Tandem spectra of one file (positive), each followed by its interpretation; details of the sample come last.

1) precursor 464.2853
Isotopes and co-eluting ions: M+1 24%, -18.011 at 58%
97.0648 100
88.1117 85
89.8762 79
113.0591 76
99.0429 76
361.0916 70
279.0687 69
Tentative composition C22H42NO9+. A better scan would help confirm this. Retention time: 27.8 min. CE 30.

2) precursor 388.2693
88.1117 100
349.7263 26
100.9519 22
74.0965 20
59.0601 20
Tentative composition C20H38NO6+. A better scan would help confirm this. (p = 0.86) The spectrum may be mixed. Retention time: 27.8 min. CE 30.
Peak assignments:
88.1117: C5H14N+
74.0965: C4H12N+

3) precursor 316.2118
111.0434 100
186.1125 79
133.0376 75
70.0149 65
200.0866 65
Tentative composition C16H30NO5+. (p = 0.66) The spectrum may be mixed. Retention time: 27.8 min. CE 30.
Peak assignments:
186.1125: C9H16NO3+ (C7H14O2 lost)
111.0434: C6H7O2+

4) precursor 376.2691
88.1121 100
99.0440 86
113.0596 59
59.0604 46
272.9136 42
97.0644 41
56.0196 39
Tentative composition C19H38NO6+. A better scan would help confirm this. (p = 0.88) The spectrum may be mixed. Retention time: 27.8 min. CE 30.
Peak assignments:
113.0596: C6H9O2+
99.0440: C5H7O2+
97.0644: C6H9O+
88.1121: C5H14N+

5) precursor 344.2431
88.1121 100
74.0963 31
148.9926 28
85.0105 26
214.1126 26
Tentative composition C18H34NO5+. (p = 0.73) The spectrum may be mixed. Retention time: 27.8 min. CE 30.
Peak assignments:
88.1121: C5H14N+
74.0963: C4H12N+

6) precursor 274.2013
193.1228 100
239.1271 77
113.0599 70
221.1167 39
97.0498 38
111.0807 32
Tentative composition C14H28NO4+. A better scan would help confirm this. (p = 0.80) The spectrum may be mixed. Retention time: 27.8 min. CE 30.
Peak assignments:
193.1228: C12H17O2+ (C2H11NO2 lost)
113.0599: C6H9O2+ (C8H19NO2 lost)
111.0807: C7H11O+ (C7H17NO3 lost)

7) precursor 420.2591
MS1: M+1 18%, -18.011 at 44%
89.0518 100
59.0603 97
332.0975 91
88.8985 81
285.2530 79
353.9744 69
Tentative composition C20H38NO8+. A better scan would help confirm this. Some main peaks are unassigned, so the spectrum may be mixed. Retention time: 27.8 min. CE 30.

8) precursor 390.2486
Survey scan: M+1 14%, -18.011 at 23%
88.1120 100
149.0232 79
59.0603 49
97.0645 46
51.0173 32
Tentative composition C19H36NO7+. A better scan would help confirm this. (p = 0.83). Retention time: 27.8 min. CE 30.
Peak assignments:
149.0232: C8H5O3+
97.0645: C6H9O+
88.1120: C5H14N+

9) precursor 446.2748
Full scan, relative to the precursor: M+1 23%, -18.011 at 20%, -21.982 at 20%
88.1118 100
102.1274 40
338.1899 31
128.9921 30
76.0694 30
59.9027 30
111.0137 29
Tentative composition C22H40NO8+. Another ion of the same compound would help confirm this. Some main peaks are unassigned, so the spectrum may be mixed. Retention time: 27.8 min. CE 30.

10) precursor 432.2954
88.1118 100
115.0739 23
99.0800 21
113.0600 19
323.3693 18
Tentative composition C22H42NO7+. A better scan would help confirm this. (p = 0.90) The spectrum may be mixed. Retention time: 27.8 min. CE 30.
Peak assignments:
113.0600: C6H9O2+
99.0800: C6H11O+
88.1118: C5H14N+

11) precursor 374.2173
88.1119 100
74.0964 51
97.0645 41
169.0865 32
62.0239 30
Tentative composition C18H32NO7+. (p = 0.81) The spectrum may be mixed. Retention time: 27.8 min. CE 30.
Peak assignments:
169.0865: C9H13O3+
97.0645: C6H9O+
88.1119: C5H14N+
74.0964: C4H12N+
62.0239: CH4NO2+

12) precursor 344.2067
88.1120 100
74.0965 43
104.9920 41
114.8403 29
Tentative composition C17H30NO6+. A better scan would help confirm this. (p = 0.84) The spectrum may be mixed. Retention time: 27.8 min. CE 30.
Peak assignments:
88.1120: C5H14N+
74.0965: C4H12N+

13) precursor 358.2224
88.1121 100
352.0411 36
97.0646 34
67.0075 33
Tentative composition C18H32NO6+. A better scan would help confirm this. (p = 0.83) The spectrum may be mixed. Retention time: 27.8 min. CE 30.
Peak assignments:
97.0646: C6H9O+
88.1121: C5H14N+

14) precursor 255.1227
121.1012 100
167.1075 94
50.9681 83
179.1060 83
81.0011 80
Tentative composition C13H19O5+. A better scan would help confirm this. The spectrum may be mixed. Retention time: 27.8 min. CE 30.

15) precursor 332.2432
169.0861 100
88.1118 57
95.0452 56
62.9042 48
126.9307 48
Tentative composition C17H34NO5+. (p = 0.64) The spectrum may be mixed. Retention time: 27.8 min. CE 30.
Peak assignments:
169.0861: C9H13O3+ (C8H21NO2 lost)
88.1118: C5H14N+

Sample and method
Species: Caenorhabditis elegans
Acquired on: Thermo Orbitrap ID-X Tribrid
Run details: medium: NGM plates with OP50, 51 mM NaCl; method: positive mode lipidomics, C18; material: whole worms (day 1 adults); time: day 1 adult; genotype: osm-8(dr170) mutant; sample source: C.Elegans tissue
Title: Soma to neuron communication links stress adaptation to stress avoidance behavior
